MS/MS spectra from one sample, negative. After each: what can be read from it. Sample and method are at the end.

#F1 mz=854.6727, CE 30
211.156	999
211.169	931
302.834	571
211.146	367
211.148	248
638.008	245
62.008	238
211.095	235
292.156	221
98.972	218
Tentative composition C49H92NO10-. RT 968 s.

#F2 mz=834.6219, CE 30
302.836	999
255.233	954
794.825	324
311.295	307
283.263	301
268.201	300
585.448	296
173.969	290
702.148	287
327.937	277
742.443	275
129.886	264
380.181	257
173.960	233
Composition C45H89NO10P-; not identified further. Some main peaks are unassigned, so the spectrum may be mixed. RT 969 s.

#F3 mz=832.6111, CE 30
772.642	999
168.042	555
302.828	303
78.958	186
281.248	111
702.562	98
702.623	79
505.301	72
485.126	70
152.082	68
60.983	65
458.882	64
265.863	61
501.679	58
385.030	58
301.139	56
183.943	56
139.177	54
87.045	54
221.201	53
No formula scored well. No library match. The spectrum may be mixed. RT 969 s.

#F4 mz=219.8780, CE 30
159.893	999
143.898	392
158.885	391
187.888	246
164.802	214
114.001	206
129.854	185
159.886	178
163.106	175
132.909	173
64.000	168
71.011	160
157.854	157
Reads as inorganic or metal-containing ion. (p = 0.65). RT 970 s.

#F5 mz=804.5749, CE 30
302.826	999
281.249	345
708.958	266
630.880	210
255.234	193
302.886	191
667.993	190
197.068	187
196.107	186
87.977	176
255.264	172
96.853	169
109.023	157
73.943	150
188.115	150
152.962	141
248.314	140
Tentative composition C43H83NO10P-. Some main peaks are unassigned, so the spectrum may be mixed. RT 972 s.

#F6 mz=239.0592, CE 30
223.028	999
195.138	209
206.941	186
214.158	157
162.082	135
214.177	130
Tentative formulas, best first: C8H15O6S-, score 0.19. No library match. RT 972 s.

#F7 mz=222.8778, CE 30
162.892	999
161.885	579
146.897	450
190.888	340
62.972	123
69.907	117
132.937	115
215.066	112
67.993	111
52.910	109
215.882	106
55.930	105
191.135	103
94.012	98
Reads as inorganic or metal-containing ion. (p = 0.80). RT 974 s.

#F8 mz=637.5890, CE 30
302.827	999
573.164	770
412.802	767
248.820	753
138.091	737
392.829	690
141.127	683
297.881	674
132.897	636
Reads as inorganic or metal-containing ion. (p = 0.65). RT 975 s.

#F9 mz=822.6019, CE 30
303.232	999 (C20H31O2-)
339.326	620 (C22H43O2-)
302.836	568
629.777	315
101.892	295
260.008	283 (C9H9O7P-•)
136.170	282
107.966	270
Likely formula C47H86NO8P ([M-H]-, ion C47H85NO8P-). (p = 0.82). RT 977 s.

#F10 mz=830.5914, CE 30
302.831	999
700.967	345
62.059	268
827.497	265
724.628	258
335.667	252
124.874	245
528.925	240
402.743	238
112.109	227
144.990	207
Tentative composition C45H85NO10P-. Some main peaks are unassigned, so the spectrum may be mixed. RT 980 s.

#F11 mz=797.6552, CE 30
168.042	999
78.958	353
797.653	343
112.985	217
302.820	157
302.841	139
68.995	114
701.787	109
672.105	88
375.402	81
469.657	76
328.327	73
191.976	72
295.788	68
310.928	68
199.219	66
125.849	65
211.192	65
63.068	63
Tentative composition C46H90N2O6P-. This scan alone may not settle the call. RT 981 s.

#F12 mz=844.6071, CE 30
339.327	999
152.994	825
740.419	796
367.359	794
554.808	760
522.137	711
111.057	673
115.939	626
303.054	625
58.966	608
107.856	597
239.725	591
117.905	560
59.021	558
Composition C46H87NO10P-; not identified further. Some main peaks are unassigned, so the spectrum may be mixed. RT 986 s.

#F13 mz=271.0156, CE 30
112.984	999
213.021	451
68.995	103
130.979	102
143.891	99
Reads as inorganic or metal-containing ion. (p = 0.65). RT 988 s.

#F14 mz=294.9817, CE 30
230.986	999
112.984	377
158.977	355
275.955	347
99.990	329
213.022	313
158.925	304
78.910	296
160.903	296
Reads as inorganic or metal-containing ion. (p = 0.65). RT 988 s.

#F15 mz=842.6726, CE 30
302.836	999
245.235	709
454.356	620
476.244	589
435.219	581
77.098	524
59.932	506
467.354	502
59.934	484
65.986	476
Tentative composition C48H92NO10-. Some main peaks are unassigned, so the spectrum may be mixed. RT 990 s.

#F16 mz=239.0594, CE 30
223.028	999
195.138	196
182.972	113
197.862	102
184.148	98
Tentative formulas, best first: C8H15O6S-, score 0.29. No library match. The spectrum may be mixed. RT 993 s.

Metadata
Mass spectrometer: Thermo Q Exactive HF-X Orbitrap
Study design: Hep3B liver cells expressing wild type or I148M mutant PNPLA3 were grown with or without oleic acid to study effects on the cellular lipidome. The design crosses genotype with oleic acid supplementation, with three biological replicates and technical injections each.
Method: data-dependent MS2, negative mode
Run type: pooled QC
Sample metadata: chromatography: Reversed phase; Thermo Accucore C30 (150 x 2.1mm,2.6um); material: Hep3B Cells
Project: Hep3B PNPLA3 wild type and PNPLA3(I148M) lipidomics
